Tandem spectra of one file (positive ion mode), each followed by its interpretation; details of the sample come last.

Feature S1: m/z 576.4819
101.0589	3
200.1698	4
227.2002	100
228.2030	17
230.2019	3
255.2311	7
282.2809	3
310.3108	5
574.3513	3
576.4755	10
Ion formula probably C32H66NO7+. This ion alone may not settle the call. Observed at 9.2 min.
Peak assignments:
  227.2002 C14H27O2+
  255.2311 C16H31O2+
  310.3108 C20H40NO+
  576.4755 C32H66NO7+ precursor

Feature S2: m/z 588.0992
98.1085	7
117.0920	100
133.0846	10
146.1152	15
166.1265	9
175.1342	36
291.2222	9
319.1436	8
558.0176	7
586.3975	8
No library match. No formula scored well. Observed at 9.1 min.

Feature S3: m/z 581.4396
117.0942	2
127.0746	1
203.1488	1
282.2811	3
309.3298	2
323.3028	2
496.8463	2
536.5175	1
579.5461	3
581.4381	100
Ion formula probably C32H62NaO7+. This ion alone may not settle the call. Observed at 9.2 min.

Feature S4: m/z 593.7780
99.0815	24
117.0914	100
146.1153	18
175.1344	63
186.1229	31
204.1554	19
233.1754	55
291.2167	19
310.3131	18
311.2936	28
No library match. No formula scored well. By mass alone: 117.0914 C6H13O2+. Observed at 9.1 min.

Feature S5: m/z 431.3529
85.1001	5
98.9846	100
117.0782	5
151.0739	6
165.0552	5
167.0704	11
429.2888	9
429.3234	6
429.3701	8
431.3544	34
Ion formula probably C28H47O3+. This scan alone may not settle the call. Much of the strong signal is not assigned to this ion. Observed at 9.2 min.

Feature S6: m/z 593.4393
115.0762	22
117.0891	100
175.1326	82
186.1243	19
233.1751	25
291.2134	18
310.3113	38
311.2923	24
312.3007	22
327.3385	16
Ion formula probably C30H61N2O9+. This scan alone may not settle the call. Observed at 9.1 min.

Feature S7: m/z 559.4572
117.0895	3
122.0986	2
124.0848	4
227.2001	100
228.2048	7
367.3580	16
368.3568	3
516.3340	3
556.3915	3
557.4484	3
C32H63O7+; most likely C32H62O7 as [M+H]+. No structure assigned. This scan alone may not settle the call. Observed at 9.2 min.
Peak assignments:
  227.2001 C14H27O2+
  367.3580 C24H47O2+ loss of C8H16O5
Structure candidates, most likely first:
  CCCCCCCCCCCC(=O)OCCOCCOCCOCCOC(=O)CCCCCCCCCCC as [M+H]+ 45%
  CCCCCCCCCCCC(=O)OCCOCCOCCOCCOCCOCCOCCCCCCCC as [M+H-H2O]+ 7%
  not listed 48%

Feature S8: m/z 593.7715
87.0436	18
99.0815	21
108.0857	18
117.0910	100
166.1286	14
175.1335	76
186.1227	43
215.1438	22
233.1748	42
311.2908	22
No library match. No formula scored well. By mass alone: 117.0910 C6H13O2+, 87.0436 C4H7O2+. Observed at 9.2 min.

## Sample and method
Sample origin: Homo sapiens
MS platform: maXis impact HD
Sample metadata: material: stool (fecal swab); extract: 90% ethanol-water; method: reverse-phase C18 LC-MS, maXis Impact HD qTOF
Project: American Gut Phase 1 - Metabolomics
